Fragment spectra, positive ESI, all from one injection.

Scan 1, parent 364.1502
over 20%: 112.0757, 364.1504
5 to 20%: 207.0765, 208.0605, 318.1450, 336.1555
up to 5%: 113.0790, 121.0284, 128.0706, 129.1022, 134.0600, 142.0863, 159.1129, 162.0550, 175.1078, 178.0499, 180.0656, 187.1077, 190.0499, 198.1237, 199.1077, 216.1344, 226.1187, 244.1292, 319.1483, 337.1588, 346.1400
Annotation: Tentatively Transvalencin Z, O=CNCCCCC(NC(=O)C1COC(c2ccccc2O)=N1)C(=O)O (C17H21N3O6, [M+H]+). Likely class: Carboxylic acids and derivatives. Confidence 0.52. Retention time: 221 s.
Fragment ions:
112.0757 C6H10NO+
121.0284 C7H5O2+
162.0550 C9H8NO2+
178.0499 C9H8NO3+
187.1077 C8H15N2O3+
207.0765 C10H11N2O3+
208.0605 C10H10NO4+
216.1344 C9H18N3O3+
244.1292 C10H18N3O4+
318.1450 C16H20N3O4+ loss of CH2O2
336.1555 C16H22N3O5+ loss of CO
346.1400 C17H20N3O5+ loss of H2O
364.1504 C17H22N3O6+ (precursor)
Ranked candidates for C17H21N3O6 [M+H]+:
Transvalencin Z, O=CNCCCCC(NC(=O)C1COC(c2ccccc2O)=N1)C(=O)O 52%
none of these 48%

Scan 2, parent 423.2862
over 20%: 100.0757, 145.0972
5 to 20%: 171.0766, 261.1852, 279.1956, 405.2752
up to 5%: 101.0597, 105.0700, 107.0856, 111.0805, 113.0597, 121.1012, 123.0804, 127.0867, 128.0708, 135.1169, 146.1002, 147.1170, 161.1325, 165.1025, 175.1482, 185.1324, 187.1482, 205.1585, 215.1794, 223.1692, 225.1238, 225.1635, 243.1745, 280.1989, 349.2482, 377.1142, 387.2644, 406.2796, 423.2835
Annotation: Best ion formula, uncertain: C23H39N2O5+. Confidence 0.57. Retention time: 230 s.
Fragment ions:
100.0757 C5H10NO+
145.0972 C6H13N2O2+
171.0766 C7H11N2O3+
187.1482 C14H19+
223.1692 C14H23O2+
261.1852 C17H25O2+
279.1956 C17H27O3+
405.2752 C23H37N2O4+ loss of H2O
423.2835 C23H39N2O5+ (precursor)

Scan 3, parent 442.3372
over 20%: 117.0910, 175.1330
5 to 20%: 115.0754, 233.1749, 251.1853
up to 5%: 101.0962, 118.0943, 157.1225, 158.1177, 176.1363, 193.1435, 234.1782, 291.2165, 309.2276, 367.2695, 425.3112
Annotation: [M+NH4]+ of C21H44O8, probably PPG (7), CC(O)COC(C)COC(C)COC(C)COC(C)COC(C)COC(C)CO. Likely class: Organooxygen compounds. Confidence 0.76. Retention time: 275 s.
Fragment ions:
115.0754 C6H11O2+
117.0910 C6H13O2+
175.1330 C9H19O3+
233.1749 C12H25O4+
251.1853 C12H27O5+
425.3112 C21H45O8+ loss of NH3
Ranked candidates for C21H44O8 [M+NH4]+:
PPG (7), CC(O)COC(C)COC(C)COC(C)COC(C)COC(C)COC(C)CO 76%
CC(O)COCC(C)OCC(C)OCC(C)OCC(C)OCC(C)OCC(C)O 4%
none of these 20%

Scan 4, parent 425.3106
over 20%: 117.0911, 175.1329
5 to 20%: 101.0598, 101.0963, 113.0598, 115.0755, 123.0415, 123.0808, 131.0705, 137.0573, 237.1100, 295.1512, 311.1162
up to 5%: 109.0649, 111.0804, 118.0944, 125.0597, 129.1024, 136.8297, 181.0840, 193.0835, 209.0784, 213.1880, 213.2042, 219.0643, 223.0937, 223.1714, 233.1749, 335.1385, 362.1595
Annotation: Tentatively PPG (7), CC(O)COC(C)COC(C)COC(C)COC(C)COC(C)COC(C)CO (C21H44O8, [M+H]+). Likely class: Organooxygen compounds. Confidence 0.63. Retention time: 277 s.
Fragment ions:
101.0598 C5H9O2+
101.0963 C6H13O+
109.0649 C7H9O+
113.0598 C6H9O2+
115.0755 C6H11O2+
117.0911 C6H13O2+
123.0808 C8H11O+
131.0705 C6H11O3+
175.1329 C9H19O3+
233.1749 C12H25O4+
Ranked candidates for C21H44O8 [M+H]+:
PPG (7), CC(O)COC(C)COC(C)COC(C)COC(C)COC(C)COC(C)CO 63%
CC(O)COCC(C)OCC(C)OCC(C)OCC(C)OCC(C)OCC(C)O 7%
OCCCOCCCOCCCOCCCOCCCOCCCOCCCO 6%
none of these 24%

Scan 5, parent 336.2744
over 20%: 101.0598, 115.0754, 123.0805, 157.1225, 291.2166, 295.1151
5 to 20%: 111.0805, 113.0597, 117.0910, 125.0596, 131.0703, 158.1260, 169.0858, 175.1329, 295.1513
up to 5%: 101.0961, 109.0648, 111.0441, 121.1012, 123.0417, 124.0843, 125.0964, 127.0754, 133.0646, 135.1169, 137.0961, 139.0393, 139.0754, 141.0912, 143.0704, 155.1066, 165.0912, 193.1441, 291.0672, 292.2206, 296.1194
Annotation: C17H38NO5+; most likely C17H34O5 as [M+NH4]+. No structure assigned. Confidence 0.87. Retention time: 282 s.
Fragment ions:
101.0598 C5H9O2+
101.0961 C6H13O+
109.0648 C7H9O+
111.0805 C7H11O+
113.0597 C6H9O2+
115.0754 C6H11O2+
117.0910 C6H13O2+
121.1012 C9H13+
123.0805 C8H11O+
125.0596 C7H9O2+
131.0703 C6H11O3+
137.0961 C9H13O+
157.1225 C9H17O2+
169.0858 C9H13O3+
175.1329 C9H19O3+
291.2166 C15H31O5+ loss of C2H7N

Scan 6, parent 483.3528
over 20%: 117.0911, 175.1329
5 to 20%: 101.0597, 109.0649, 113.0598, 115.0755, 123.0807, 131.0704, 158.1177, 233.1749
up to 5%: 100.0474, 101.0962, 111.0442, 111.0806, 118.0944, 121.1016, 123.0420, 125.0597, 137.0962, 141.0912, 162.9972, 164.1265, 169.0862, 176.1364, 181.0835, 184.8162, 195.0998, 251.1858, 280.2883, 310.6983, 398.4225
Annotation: Tentatively PPG (8), CC(O)COC(C)COC(C)COC(C)COC(C)COC(C)COC(C)COC(C)CO (C24H50O9, [M+H]+). Likely class: Organooxygen compounds. Confidence 0.69. Retention time: 301 s.
Fragment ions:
101.0597 C5H9O2+
109.0649 C7H9O+
113.0598 C6H9O2+
115.0755 C6H11O2+
117.0911 C6H13O2+
123.0807 C8H11O+
131.0704 C6H11O3+
169.0862 C9H13O3+
175.1329 C9H19O3+
233.1749 C12H25O4+
Ranked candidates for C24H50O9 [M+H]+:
PPG (8), CC(O)COC(C)COC(C)COC(C)COC(C)COC(C)COC(C)COC(C)CO 69%
none of these 31%

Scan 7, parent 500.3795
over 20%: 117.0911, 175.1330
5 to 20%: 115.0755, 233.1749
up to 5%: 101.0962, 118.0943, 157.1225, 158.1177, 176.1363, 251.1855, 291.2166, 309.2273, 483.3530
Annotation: [M+NH4]+ of C24H50O9, probably PPG (8), CC(O)COC(C)COC(C)COC(C)COC(C)COC(C)COC(C)COC(C)CO. Likely class: Organooxygen compounds. Confidence 0.77. Retention time: 303 s.
Fragment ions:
115.0755 C6H11O2+
117.0911 C6H13O2+
175.1330 C9H19O3+
233.1749 C12H25O4+
Ranked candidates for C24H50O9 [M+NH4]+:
PPG (8), CC(O)COC(C)COC(C)COC(C)COC(C)COC(C)COC(C)COC(C)CO 77%
OCCCOCCCOCCCOCCCOCCCOCCCOCCCOCCCO 5%
CC(O)COC(C)COC(C)COC(C)COCC(C)OCC(C)OCC(C)OCC(C)O 4%
none of these 14%

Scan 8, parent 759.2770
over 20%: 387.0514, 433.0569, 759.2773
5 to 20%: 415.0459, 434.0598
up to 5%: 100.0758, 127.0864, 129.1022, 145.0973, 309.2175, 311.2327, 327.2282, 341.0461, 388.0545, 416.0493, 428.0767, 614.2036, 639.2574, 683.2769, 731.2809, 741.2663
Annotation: Formula candidates: C40H43N2O13+ (98% of fragment height); C28H47N4O20+ (100% of fragment height). Retention time: 310 s.

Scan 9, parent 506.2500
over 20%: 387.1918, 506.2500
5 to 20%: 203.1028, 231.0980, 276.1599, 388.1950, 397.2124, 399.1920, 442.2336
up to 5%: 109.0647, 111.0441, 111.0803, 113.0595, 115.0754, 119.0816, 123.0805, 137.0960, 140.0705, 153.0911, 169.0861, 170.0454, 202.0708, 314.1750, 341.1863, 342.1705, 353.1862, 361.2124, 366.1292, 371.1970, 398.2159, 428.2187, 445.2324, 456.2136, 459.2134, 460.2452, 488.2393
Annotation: C25H36N3O8+; most likely C25H35N3O8 as [M+H]+. No structure assigned. Confidence 0.87. Retention time: 326 s.
Fragment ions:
203.1028 C8H15N2O4+
231.0980 C9H15N2O5+
276.1599 C16H22NO3+
341.1863 C20H25N2O3+
387.1918 C21H27N2O5+
397.2124 C23H29N2O4+
399.1920 C22H27N2O5+
442.2336 C24H32N3O5+ loss of CH2O2 + H2O
506.2500 C25H36N3O8+ (precursor)

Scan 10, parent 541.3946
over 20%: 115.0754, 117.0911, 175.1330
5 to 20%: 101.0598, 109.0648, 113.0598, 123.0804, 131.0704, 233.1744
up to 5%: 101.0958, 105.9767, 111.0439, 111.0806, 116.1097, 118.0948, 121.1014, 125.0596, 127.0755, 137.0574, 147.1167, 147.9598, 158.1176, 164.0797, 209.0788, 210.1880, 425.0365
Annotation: Tentatively PPG (9), CC(O)COC(C)COC(C)COC(C)COC(C)COC(C)COC(C)COC(C)COC(C)CO (C27H56O10, [M+H]+). Likely class: Organooxygen compounds. Confidence 0.64. Retention time: 329 s.
Fragment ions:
101.0598 C5H9O2+
109.0648 C7H9O+
113.0598 C6H9O2+
115.0754 C6H11O2+
117.0911 C6H13O2+
123.0804 C8H11O+
131.0704 C6H11O3+
175.1330 C9H19O3+
233.1744 C12H25O4+
Ranked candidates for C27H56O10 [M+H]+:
PPG (9), CC(O)COC(C)COC(C)COC(C)COC(C)COC(C)COC(C)COC(C)COC(C)CO 64%
none of these 36%

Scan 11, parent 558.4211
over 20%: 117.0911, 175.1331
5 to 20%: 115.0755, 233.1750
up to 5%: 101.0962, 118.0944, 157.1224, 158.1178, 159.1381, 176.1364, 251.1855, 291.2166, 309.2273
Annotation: Tentatively PPG (9), CC(O)COC(C)COC(C)COC(C)COC(C)COC(C)COC(C)COC(C)COC(C)CO (C27H56O10, [M+NH4]+). Likely class: Organooxygen compounds. Confidence 0.67. Retention time: 331 s.
Fragment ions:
115.0755 C6H11O2+
117.0911 C6H13O2+
175.1331 C9H19O3+
233.1750 C12H25O4+
Ranked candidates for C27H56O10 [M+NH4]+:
PPG (9), CC(O)COC(C)COC(C)COC(C)COC(C)COC(C)COC(C)COC(C)COC(C)CO 67%
none of these 33%

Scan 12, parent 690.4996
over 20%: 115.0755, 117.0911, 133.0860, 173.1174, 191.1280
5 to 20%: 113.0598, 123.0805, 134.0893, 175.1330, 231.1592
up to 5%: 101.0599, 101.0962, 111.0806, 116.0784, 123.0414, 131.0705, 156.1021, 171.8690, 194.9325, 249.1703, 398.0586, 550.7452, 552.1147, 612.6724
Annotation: C33H72NO13+; most likely C33H68O13 as [M+NH4]+. No structure assigned. Confidence 0.79. Retention time: 335 s.
Fragment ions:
101.0962 C6H13O+
113.0598 C6H9O2+
115.0755 C6H11O2+
117.0911 C6H13O2+
123.0805 C8H11O+
131.0705 C6H11O3+
133.0860 C6H13O3+
173.1174 C9H17O3+
175.1330 C9H19O3+
191.1280 C9H19O4+
231.1592 C12H23O4+

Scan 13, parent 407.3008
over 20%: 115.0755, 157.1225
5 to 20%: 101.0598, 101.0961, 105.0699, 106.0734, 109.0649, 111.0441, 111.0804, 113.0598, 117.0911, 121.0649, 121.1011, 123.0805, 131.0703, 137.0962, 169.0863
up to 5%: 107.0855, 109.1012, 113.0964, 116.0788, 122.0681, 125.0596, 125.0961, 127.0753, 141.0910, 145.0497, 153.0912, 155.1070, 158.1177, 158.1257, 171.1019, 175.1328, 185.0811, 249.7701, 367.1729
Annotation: Best ion formula, uncertain: C21H43O7+. Confidence 0.58. Retention time: 356 s.
Fragment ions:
101.0598 C5H9O2+
101.0961 C6H13O+
105.0699 C8H9+
109.0649 C7H9O+
109.1012 C8H13+
111.0441 C6H7O2+
111.0804 C7H11O+
113.0598 C6H9O2+
115.0755 C6H11O2+
117.0911 C6H13O2+
121.0649 C8H9O+
121.1011 C9H13+
123.0805 C8H11O+
125.0596 C7H9O2+
127.0753 C7H11O2+
131.0703 C6H11O3+
137.0962 C9H13O+
157.1225 C9H17O2+
169.0863 C9H13O3+

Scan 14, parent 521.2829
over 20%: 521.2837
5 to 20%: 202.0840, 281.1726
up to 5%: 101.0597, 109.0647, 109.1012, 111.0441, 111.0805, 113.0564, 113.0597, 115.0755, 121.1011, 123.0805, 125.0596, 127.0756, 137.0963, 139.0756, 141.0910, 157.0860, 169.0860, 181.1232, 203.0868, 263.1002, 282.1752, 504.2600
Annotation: C25H42N2NaO8+; most likely C25H42N2O8 as [M+Na]+. No structure assigned. Another ion of the same compound would help confirm this. Confidence 0.89. Retention time: 357 s.
Fragment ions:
101.0597 C5H9O2+
109.0647 C7H9O+
111.0805 C7H11O+
113.0597 C6H9O2+
115.0755 C6H11O2+
121.1011 C9H13+
123.0805 C8H11O+
127.0756 C7H11O2+
137.0963 C9H13O+
141.0910 C8H13O2+
169.0860 C9H13O3+
202.0840 C10H13NNaO2+
281.1726 C14H26NaO4+
521.2837 C25H42N2NaO8+ (precursor)

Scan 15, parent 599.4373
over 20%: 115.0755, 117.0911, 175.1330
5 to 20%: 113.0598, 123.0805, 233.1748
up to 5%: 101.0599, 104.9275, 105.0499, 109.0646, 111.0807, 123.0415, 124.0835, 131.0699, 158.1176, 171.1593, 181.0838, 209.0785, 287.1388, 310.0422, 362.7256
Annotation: Tentatively PPG (10), CC(O)COC(C)COC(C)COC(C)COC(C)COC(C)COC(C)COC(C)COC(C)COC(C)CO (C30H62O11, [M+H]+). Likely class: Organooxygen compounds. Confidence 0.51. Retention time: 358 s.
Fragment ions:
113.0598 C6H9O2+
115.0755 C6H11O2+
117.0911 C6H13O2+
123.0805 C8H11O+
175.1330 C9H19O3+
233.1748 C12H25O4+
Ranked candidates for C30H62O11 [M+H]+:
PPG (10), CC(O)COC(C)COC(C)COC(C)COC(C)COC(C)COC(C)COC(C)COC(C)COC(C)CO 51%
none of these 49%

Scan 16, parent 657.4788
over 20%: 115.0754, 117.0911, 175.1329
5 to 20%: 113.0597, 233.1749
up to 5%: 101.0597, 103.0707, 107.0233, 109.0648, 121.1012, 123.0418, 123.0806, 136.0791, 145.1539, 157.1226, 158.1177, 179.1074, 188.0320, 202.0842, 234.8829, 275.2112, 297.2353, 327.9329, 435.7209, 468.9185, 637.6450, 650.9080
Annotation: [M+H]+ of C33H68O12, probably PPG (11), CC(O)COC(C)COC(C)COC(C)COC(C)COC(C)COC(C)COC(C)COC(C)COC(C)COC(C)CO. Likely class: Organooxygen compounds. Confidence 0.80. Retention time: 384 s.
Fragment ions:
113.0597 C6H9O2+
115.0754 C6H11O2+
117.0911 C6H13O2+
175.1329 C9H19O3+
233.1749 C12H25O4+
Ranked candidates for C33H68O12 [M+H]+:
PPG (11), CC(O)COC(C)COC(C)COC(C)COC(C)COC(C)COC(C)COC(C)COC(C)COC(C)COC(C)CO 80%
none of these 20%

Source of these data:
Species: Streptomyces sp.
Mass spectrometer: Q Exactive
Sample metadata: material: culture extract; time: 14 days; medium: ISP-2 agar; extract: methanol; method: C18 reversed phase, positive mode DDA, Q Exactive
Title: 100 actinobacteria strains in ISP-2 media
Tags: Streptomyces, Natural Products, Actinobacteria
